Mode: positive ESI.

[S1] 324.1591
58.0658: 100% [C3H8N+]
84.0808: 5% [C5H10N+]
215.0865: 6% [C17H11+]
217.1005: 13% [C17H13+]
225.0033: 6%
288.1367: 4%
301.7845: 4%
306.1482: 53% [C20H20NO2+ (loss of H2O)]
Assignment: Ion C20H22NO3+, likely [M+H]+ of C20H21NO3; structure open. It comes off at 139 s.

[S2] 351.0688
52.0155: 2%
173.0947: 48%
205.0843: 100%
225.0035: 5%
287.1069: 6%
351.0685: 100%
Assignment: No confident match or formula. It comes off at 112 s.

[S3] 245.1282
70.0657: 67% [C4H8N+]
78.1060: 4%
96.8870: 4%
98.0604: 31% [C5H8NO+]
120.0808: 74% [C8H10N+]
154.0734: 21% [C7H10N2O2+•]
155.8948: 5%
172.1120: 6% [C12H14N+ (loss of C2H3NO2)]
173.0583: 100%
173.0825: 4%
212.1624: 4%
217.1331: 10% [C13H17N2O+ (loss of CO)]
230.0791: 53%
245.1281: 37% [C14H17N2O2+ (precursor)]
Assignment: Ion C14H17N2O2+, likely [M+H]+ of C14H16N2O2; structure open. It comes off at 175 s.
Structure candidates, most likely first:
  33% cyclo(L-Phe-D-Pro), O=C1NC(Cc2ccccc2)C(=O)N2CCCC12 as [M+H]+
  4% Prolylyphenylalanine, O=C(O)C(Cc1ccccc1)NC(=O)C1CCCN1 as [M+H-H2O]+
  63% something else

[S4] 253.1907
57.0705: 11% [C4H9+]
74.0969: 81% [C4H12N+]
141.0541: 2%
162.0904: 3%
180.1017: 100% [C10H14NO2+ (loss of C4H11N)]
197.1170: 5%
225.0023: 2%
Assignment: Ion formula probably C14H25N2O2+. It comes off at 116 s.

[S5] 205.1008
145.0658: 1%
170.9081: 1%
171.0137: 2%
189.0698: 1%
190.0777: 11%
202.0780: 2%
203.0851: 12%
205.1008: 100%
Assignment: Ion formula C16H13+; adduct and structure open. May be an in-source fragment. It comes off at 189 s.

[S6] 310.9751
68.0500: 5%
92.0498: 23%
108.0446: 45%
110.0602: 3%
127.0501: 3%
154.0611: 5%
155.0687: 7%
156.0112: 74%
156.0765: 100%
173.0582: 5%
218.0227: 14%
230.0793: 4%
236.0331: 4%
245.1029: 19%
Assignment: Small ions: 108.0446 C6H6NO+, 92.0498 C6H6N+. It comes off at 177 s.

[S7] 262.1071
59.0497: 47% [C3H7O+]
88.0220: 5%
101.0600: 100% [C5H9O2+]
116.0530: 6%
225.0046: 9%
262.1069: 30% [C14H16NO4+ (precursor)]
Assignment: Ion formula probably C14H16NO4+. It comes off at 155 s.

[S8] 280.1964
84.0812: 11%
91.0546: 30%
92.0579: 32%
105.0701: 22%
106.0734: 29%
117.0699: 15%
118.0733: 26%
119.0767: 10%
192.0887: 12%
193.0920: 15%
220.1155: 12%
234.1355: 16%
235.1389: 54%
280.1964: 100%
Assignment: Precursor loses C2H7N to 235.1389. It comes off at 190 s.

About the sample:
MS platform: Q Exactive HF
Preparation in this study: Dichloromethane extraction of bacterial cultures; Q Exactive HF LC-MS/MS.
Run type: pooled QC
Data set: Soil Pseudomonas - GAC signal identification
Accession: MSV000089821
